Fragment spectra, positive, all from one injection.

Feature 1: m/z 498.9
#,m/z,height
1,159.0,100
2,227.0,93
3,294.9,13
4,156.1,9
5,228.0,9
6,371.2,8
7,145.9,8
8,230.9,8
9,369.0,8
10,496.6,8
Reads as inorganic or metal-containing ion. Estimated probability 0.80. Retention time: 10.7 min.

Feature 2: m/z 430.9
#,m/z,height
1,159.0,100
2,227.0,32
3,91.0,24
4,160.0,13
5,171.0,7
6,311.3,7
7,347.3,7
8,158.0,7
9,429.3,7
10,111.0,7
Reads as inorganic or metal-containing ion. Estimated probability 0.80. Retention time: 11.7 min.

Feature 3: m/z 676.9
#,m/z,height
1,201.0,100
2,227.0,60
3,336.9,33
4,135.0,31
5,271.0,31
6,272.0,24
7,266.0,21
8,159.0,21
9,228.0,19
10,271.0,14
Reads as inorganic or metal-containing ion. Estimated probability 0.65. Retention time: 12.8 min.

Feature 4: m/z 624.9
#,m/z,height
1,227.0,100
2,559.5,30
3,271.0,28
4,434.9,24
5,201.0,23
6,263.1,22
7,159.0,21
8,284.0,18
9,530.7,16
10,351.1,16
Reads as inorganic or metal-containing ion. Estimated probability 0.65. Retention time: 12.0 min.

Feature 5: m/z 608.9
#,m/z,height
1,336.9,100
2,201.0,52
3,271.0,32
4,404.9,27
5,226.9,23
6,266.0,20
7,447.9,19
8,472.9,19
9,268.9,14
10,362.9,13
Reads as inorganic or metal-containing ion. Estimated probability 0.65. Retention time: 12.8 min.

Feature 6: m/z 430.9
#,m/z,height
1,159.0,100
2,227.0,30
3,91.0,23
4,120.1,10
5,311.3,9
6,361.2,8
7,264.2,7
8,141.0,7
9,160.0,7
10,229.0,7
Reads as inorganic or metal-containing ion. Estimated probability 0.80. Retention time: 11.1 min.

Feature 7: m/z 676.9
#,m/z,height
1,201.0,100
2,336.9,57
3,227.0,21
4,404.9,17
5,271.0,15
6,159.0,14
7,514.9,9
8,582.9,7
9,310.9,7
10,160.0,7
Reads as inorganic or metal-containing ion. Estimated probability 0.65. Retention time: 13.1 min.

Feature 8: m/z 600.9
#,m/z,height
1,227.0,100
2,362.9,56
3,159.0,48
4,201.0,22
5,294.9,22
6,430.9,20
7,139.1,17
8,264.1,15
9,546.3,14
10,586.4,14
Reads as inorganic or metal-containing ion. Estimated probability 0.65. Retention time: 13.0 min.

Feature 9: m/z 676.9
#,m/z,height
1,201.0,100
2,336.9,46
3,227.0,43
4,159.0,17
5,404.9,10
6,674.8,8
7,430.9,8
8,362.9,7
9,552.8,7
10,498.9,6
Reads as inorganic or metal-containing ion. Estimated probability 0.65. Retention time: 13.2 min.

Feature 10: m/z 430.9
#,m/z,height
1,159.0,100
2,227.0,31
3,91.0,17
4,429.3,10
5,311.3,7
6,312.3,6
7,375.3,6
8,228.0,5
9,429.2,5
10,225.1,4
Reads as inorganic or metal-containing ion. Estimated probability 0.80. Retention time: 12.8 min.

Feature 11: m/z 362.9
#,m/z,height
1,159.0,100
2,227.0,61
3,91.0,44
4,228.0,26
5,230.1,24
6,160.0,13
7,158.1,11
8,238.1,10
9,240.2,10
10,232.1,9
Reads as inorganic or metal-containing ion. Estimated probability 0.80. Retention time: 13.2 min.

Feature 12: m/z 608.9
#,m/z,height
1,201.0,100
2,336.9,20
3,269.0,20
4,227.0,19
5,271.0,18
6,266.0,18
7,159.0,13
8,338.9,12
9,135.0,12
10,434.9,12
Reads as inorganic or metal-containing ion. Estimated probability 0.65. Retention time: 12.2 min.

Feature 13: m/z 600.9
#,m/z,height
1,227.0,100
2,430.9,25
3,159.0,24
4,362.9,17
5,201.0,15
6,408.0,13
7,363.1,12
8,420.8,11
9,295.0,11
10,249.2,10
Reads as inorganic or metal-containing ion. Estimated probability 0.65. Retention time: 13.0 min.

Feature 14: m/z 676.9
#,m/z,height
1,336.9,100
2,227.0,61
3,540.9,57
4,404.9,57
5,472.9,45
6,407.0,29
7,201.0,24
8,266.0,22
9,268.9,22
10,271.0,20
Reads as inorganic or metal-containing ion. Estimated probability 0.65. Retention time: 11.7 min.

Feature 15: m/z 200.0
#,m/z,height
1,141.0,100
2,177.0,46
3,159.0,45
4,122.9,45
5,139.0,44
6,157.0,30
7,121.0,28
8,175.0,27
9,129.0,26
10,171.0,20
Reads as inorganic or metal-containing ion. Estimated probability 0.65. Retention time: 13.4 min.

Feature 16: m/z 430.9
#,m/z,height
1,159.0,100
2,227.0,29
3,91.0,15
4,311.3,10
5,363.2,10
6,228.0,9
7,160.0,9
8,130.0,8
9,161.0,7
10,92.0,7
Reads as inorganic or metal-containing ion. Estimated probability 0.80. Retention time: 12.3 min.

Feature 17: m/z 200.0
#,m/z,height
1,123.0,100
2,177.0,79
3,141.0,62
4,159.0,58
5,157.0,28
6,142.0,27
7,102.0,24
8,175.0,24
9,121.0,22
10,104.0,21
Reads as inorganic or metal-containing ion. Estimated probability 0.65. Retention time: 14.0 min.

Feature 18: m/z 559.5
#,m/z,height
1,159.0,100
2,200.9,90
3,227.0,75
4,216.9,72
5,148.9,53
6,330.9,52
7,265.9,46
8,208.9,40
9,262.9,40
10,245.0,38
Reads as inorganic or metal-containing ion. Estimated probability 0.65. Retention time: 12.0 min.

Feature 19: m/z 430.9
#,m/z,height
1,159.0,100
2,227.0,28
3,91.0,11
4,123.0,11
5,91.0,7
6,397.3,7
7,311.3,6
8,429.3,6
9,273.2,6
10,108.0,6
Reads as inorganic or metal-containing ion. Estimated probability 0.80. Retention time: 12.2 min.

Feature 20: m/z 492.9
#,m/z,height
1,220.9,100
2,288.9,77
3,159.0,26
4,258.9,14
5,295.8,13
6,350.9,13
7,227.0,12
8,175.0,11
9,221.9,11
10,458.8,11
Reads as inorganic or metal-containing ion. Estimated probability 0.65. Retention time: 13.2 min.

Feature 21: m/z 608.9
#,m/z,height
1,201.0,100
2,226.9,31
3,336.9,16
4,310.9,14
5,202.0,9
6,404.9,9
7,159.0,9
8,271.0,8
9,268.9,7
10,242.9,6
Reads as inorganic or metal-containing ion. Estimated probability 0.65. Retention time: 13.1 min.

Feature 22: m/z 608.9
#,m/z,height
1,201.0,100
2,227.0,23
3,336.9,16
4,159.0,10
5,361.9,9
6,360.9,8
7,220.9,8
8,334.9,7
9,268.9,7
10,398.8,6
Reads as inorganic or metal-containing ion. Estimated probability 0.65. Retention time: 13.2 min.

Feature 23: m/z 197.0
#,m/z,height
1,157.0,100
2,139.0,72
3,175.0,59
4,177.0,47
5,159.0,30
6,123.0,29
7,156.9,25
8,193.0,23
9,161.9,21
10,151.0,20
Reads as inorganic or metal-containing ion. Estimated probability 0.65. Retention time: 13.9 min.

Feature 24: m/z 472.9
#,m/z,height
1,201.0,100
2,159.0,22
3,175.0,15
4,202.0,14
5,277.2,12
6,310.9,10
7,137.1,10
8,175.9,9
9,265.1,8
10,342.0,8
Reads as inorganic or metal-containing ion. Estimated probability 0.65. Retention time: 13.2 min.

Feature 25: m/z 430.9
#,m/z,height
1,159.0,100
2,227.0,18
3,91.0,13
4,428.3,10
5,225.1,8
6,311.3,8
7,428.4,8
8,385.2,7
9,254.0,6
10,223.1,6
Reads as inorganic or metal-containing ion. Estimated probability 0.80. Retention time: 11.7 min.

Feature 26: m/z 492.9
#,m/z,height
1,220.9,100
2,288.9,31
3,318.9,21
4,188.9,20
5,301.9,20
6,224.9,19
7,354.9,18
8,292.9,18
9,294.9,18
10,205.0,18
Reads as inorganic or metal-containing ion. Estimated probability 0.65. Retention time: 13.3 min.

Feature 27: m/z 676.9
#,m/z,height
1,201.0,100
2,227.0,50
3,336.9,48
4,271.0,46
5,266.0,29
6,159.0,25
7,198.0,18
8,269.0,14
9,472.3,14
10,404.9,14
Reads as inorganic or metal-containing ion. Estimated probability 0.65. Retention time: 12.8 min.

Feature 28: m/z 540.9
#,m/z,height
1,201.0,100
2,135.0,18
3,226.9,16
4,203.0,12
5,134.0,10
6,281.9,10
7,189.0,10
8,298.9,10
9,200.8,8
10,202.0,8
Reads as inorganic or metal-containing ion. Estimated probability 0.65. Retention time: 13.0 min.

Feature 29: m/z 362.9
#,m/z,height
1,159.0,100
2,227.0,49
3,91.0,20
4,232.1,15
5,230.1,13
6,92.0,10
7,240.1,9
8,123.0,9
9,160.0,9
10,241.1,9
Reads as inorganic or metal-containing ion. Estimated probability 0.80. Retention time: 13.1 min.

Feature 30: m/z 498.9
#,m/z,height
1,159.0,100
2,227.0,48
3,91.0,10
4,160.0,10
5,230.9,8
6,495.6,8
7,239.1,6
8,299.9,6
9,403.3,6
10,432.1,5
Reads as inorganic or metal-containing ion. Estimated probability 0.80. Retention time: 11.9 min.

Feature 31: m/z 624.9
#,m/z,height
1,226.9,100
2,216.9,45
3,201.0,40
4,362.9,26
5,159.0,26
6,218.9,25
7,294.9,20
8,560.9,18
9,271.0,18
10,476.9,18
Reads as inorganic or metal-containing ion. Estimated probability 0.65. Retention time: 12.3 min.

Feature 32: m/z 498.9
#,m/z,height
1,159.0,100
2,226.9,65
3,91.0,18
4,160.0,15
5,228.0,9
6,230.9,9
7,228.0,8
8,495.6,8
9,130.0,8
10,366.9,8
Reads as inorganic or metal-containing ion. Estimated probability 0.80. Retention time: 10.8 min.

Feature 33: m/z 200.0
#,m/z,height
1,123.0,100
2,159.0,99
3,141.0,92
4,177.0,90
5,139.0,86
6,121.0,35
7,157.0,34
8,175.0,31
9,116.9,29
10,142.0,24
Reads as inorganic or metal-containing ion. Estimated probability 0.65. Retention time: 14.0 min.

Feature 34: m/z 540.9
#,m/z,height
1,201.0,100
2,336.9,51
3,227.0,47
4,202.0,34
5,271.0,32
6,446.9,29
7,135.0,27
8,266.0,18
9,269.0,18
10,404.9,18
Reads as inorganic or metal-containing ion. Estimated probability 0.65. Retention time: 13.0 min.

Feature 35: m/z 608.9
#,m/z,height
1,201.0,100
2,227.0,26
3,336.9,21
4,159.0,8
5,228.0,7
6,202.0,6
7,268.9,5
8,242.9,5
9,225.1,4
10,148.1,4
Reads as inorganic or metal-containing ion. Estimated probability 0.65. Retention time: 13.2 min.

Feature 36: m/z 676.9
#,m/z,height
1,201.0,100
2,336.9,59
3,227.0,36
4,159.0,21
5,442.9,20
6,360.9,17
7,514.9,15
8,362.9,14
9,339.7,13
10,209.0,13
Reads as inorganic or metal-containing ion. Estimated probability 0.65. Retention time: 13.2 min.

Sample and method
Sample origin: Porites compressa
Acquired on: maXis
Material: coral
Method: maXis
Health: bleached
Data set: Coral Workshop Data Hawaii Institute of Marine Biology
Accession: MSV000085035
